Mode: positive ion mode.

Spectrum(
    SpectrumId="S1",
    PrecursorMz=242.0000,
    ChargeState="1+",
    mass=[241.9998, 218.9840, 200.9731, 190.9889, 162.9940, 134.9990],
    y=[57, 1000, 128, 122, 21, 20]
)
Likely inorganic or metal-containing ion. Confidence 0.80. RT = 34 s

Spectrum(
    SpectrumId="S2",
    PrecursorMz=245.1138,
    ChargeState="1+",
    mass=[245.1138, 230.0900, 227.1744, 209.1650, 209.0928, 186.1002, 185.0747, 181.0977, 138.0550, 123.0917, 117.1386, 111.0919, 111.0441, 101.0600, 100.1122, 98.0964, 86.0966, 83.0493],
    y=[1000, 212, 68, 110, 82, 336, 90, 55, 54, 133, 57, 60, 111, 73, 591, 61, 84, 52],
    label=["precursor", "C9H14N2O5+•", "", "", "C10H13N2O3+", "", "", "C9H13N2O2+", "C7H8NO2+", "C7H11N2+", "", "C6H11N2+", "C6H7O2+", "C5H9O2+", "C6H14N+", "C6H12N+", "C5H12N+", "C5H7O+"]
)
[M+H]+ of C10H16N2O5; best candidate, uncertain: palythine, COC1C(=N)CC(O)(CO)CC1=NCC(=O)O. Class: Carboxylic acids and derivatives. Confidence 0.65. RT = 39 s.
Possible structures for C10H16N2O5 [M+H]+ (probability): palythine, COC1C(=N)CC(O)(CO)CC1=NCC(=O)O (0.65); none of these (0.35)

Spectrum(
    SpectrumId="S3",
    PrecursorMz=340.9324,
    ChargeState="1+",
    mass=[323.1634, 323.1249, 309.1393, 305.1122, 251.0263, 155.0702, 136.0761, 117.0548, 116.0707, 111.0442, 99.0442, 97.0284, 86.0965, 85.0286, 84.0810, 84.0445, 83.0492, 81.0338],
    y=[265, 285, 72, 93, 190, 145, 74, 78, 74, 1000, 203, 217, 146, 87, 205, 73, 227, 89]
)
Likely inorganic or metal-containing ion. A better scan would help confirm this. Confidence 0.78. RT = 38 s

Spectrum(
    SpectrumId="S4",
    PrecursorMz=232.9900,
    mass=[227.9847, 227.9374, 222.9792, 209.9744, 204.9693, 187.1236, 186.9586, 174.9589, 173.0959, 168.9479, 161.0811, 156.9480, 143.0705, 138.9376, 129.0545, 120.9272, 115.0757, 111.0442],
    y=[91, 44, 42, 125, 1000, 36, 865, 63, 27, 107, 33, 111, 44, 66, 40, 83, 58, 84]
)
Likely inorganic or metal-containing ion. Confidence 0.80. RT = 44 s

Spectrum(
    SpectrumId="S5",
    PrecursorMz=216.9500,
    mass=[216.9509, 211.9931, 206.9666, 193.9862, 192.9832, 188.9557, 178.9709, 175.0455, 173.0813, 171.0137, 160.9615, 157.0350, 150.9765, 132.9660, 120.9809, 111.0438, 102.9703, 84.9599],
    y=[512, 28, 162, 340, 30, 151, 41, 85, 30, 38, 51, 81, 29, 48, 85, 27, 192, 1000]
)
Likely inorganic or metal-containing ion. Confidence 0.80. RT = 33 s

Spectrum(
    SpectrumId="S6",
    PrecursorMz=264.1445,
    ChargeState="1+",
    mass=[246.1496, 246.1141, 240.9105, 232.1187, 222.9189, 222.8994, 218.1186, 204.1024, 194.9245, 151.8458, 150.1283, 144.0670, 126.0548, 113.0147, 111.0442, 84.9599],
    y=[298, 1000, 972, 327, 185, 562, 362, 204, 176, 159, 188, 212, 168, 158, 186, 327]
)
Composition C11H22NO6+; not identified further. A better scan would help confirm this. RT = 46 s

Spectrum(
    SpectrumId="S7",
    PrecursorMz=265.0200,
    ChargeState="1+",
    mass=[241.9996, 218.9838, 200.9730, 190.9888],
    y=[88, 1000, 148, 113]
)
Likely inorganic or metal-containing ion. Confidence 0.80. RT = 33 s

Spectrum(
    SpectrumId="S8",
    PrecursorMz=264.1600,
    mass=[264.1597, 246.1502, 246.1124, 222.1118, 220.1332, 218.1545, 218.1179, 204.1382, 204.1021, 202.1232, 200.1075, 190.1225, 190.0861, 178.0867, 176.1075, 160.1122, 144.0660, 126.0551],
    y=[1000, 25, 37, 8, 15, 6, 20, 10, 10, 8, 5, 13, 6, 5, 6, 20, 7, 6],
    label=["precursor", "C15H20NO2+", "", "C12H16NO3+", "C13H18NO2+", "C14H20NO+", "C13H16NO2+", "C13H18NO+", "C12H14NO2+", "C13H16NO+", "C13H14NO+", "C12H16NO+", "C11H12NO2+", "C10H12NO2+", "C11H14NO+", "C11H14N+", "C6H10NO3+", "C6H8NO2+"]
)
Composition C15H22NO3+; not identified further. Confidence 0.95. RT = 40 s

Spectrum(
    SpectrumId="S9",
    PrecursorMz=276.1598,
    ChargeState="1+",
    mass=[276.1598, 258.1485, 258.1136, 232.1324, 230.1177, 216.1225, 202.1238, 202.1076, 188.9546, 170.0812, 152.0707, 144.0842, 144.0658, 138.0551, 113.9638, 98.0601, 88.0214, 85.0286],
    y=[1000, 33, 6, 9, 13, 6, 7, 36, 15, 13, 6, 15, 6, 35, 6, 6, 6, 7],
    label=["precursor", "C16H20NO2+", "", "", "C14H16NO2+", "", "C13H16NO+", "", "", "C8H12NO3+", "C8H10NO2+", "", "C6H10NO3+", "C7H8NO2+", "", "C5H8NO+", "", "C4H5O2+"]
)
Ion formula probably C16H22NO3+. Confidence 0.78. RT = 43 s

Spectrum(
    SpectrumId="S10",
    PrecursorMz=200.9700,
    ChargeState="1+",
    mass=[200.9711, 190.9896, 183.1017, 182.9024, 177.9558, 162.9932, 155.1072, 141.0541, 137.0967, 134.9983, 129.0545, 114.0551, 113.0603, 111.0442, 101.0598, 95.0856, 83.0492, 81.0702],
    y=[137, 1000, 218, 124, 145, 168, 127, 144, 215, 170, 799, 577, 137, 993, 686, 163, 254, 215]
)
Reads as iron adduct ion (FeC3H8NO4Na+). A better scan would help confirm this. Confidence 0.92. RT = 35 s

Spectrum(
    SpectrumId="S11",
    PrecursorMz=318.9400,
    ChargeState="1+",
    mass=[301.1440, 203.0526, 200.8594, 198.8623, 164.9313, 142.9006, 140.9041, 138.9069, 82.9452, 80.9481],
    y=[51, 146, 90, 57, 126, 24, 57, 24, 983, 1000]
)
Likely inorganic or metal-containing ion. Confidence 0.80. RT = 36 s

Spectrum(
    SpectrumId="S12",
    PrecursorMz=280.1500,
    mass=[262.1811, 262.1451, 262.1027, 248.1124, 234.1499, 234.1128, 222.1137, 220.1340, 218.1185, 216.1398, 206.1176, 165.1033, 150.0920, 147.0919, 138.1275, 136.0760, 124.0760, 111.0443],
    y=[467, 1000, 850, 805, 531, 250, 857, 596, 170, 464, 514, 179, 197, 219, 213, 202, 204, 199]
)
By mass alone: 150.0920 C9H12NO+, 138.1275 C9H16N+, 136.0760 C8H10NO+, 124.0760 C7H10NO+. Commonly read as 136.0760 (tyrosine immonium), though other structures fit. RT = 43 s

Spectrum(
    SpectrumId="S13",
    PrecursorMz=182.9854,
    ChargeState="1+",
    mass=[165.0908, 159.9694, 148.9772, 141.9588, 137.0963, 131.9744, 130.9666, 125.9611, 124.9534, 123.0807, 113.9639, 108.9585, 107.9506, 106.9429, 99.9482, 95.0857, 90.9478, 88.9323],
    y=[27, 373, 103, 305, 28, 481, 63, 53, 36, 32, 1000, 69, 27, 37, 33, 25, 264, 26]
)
Likely inorganic or metal-containing ion. Confidence 0.80. RT = 31 s

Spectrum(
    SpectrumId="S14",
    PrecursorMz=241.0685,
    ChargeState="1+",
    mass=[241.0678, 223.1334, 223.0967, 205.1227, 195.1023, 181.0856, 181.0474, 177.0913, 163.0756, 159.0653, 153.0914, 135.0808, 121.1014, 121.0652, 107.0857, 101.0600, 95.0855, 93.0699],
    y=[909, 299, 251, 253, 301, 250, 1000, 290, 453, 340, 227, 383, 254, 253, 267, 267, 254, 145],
    label=["precursor", "", "", "", "", "", "C7H10NaO4+", "", "", "C7H11O4+", "", "", "", "C8H9O+", "", "C5H9O2+", "C7H11+", "C7H9+"]
)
[M+Na]+ of C9H14O6; a weak lead is triacetin, CC(=O)OCC(COC(C)=O)OC(C)=O or something close to it. Confidence 0.61. RT = 48 s

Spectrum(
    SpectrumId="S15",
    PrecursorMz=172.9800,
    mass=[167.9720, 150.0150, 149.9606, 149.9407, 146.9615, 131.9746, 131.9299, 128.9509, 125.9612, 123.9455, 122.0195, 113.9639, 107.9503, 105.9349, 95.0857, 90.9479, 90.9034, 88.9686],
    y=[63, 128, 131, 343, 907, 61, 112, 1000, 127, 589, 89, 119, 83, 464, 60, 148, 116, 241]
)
Likely inorganic or metal-containing ion. Confidence 0.80. RT = 48 s

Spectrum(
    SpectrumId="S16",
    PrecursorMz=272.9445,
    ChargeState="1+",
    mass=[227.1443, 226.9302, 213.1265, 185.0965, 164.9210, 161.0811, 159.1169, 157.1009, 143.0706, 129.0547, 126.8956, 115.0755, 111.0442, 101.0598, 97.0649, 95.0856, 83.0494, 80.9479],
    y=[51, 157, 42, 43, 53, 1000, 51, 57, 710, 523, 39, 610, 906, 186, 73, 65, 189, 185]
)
Likely inorganic or metal-containing ion. A better scan would help confirm this. Confidence 0.78. RT = 37 s

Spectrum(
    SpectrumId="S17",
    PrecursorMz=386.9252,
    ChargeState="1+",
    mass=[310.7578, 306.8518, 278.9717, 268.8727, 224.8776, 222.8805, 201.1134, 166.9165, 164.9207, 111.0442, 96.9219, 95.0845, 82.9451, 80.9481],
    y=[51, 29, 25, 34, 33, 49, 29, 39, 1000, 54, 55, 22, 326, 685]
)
Likely inorganic or metal-containing ion. Confidence 0.80. RT = 36 s

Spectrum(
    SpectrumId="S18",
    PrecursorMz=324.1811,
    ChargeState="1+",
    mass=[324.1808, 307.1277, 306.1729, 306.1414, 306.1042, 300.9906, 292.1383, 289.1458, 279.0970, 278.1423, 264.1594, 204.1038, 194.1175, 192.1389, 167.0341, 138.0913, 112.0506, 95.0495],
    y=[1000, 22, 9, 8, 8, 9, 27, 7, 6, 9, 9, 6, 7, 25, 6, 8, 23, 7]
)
Ion formula probably C17H26NO5+. A better scan would help confirm this. RT = 44 s

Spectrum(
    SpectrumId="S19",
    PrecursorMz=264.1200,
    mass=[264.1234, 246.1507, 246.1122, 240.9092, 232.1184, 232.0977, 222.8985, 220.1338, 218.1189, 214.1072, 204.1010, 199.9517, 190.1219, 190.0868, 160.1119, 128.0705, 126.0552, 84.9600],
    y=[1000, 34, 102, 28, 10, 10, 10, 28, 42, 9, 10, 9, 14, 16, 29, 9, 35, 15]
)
By mass alone: 128.0705 C6H10NO2+, 126.0552 C6H8NO2+. RT = 44 s

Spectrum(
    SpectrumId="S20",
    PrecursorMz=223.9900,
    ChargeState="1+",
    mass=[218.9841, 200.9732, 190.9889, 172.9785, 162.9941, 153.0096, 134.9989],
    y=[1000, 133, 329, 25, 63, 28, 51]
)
Likely metal adduct ion. Confidence 0.58. RT = 34 s

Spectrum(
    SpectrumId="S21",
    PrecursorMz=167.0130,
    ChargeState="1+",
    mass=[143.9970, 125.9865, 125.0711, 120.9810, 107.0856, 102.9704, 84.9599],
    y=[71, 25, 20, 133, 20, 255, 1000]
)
Likely inorganic or metal-containing ion. Confidence 0.80. RT = 32 s

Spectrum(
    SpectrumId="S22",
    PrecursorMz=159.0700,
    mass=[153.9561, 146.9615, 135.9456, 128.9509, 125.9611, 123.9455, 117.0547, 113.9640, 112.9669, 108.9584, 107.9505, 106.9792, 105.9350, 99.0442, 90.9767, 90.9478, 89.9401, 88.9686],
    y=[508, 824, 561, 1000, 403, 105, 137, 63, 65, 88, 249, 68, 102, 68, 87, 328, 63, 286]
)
Likely inorganic or metal-containing ion. Confidence 0.80. RT = 30 s

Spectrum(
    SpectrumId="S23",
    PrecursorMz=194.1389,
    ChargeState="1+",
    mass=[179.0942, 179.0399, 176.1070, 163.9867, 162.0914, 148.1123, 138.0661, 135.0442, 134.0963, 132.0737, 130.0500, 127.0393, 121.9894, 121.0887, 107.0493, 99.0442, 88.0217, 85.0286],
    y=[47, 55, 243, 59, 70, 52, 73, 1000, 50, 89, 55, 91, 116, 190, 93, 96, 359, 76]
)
Ion formula probably C8H20NO4+. Another ion of the same compound would help confirm this. RT = 38 s

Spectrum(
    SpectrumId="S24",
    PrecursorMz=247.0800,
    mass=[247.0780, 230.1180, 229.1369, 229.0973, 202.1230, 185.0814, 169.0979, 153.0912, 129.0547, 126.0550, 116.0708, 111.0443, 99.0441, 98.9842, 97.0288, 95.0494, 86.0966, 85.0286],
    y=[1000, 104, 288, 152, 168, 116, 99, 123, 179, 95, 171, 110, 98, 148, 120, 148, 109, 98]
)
By mass alone: 129.0547 C6H9O3+, 126.0550 C6H8NO2+, 116.0708 C5H10NO2+, 111.0443 C6H7O2+, 99.0441 C5H7O2+, 97.0288 C5H5O2+, 95.0494 C6H7O+, 85.0286 C4H5O2+. RT = 39 s

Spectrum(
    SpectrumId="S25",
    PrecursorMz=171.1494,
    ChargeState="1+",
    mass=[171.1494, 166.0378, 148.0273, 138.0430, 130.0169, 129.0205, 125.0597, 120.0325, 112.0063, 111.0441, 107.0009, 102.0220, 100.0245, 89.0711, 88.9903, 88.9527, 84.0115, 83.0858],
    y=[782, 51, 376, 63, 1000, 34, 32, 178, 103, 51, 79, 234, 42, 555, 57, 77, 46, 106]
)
Composition C9H19N2O+; not identified further. A better scan would help confirm this. Some main peaks are unassigned, so the spectrum may be mixed. RT = 32 s

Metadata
Source given for the study: environmental samples
MS platform: Q Exactive
This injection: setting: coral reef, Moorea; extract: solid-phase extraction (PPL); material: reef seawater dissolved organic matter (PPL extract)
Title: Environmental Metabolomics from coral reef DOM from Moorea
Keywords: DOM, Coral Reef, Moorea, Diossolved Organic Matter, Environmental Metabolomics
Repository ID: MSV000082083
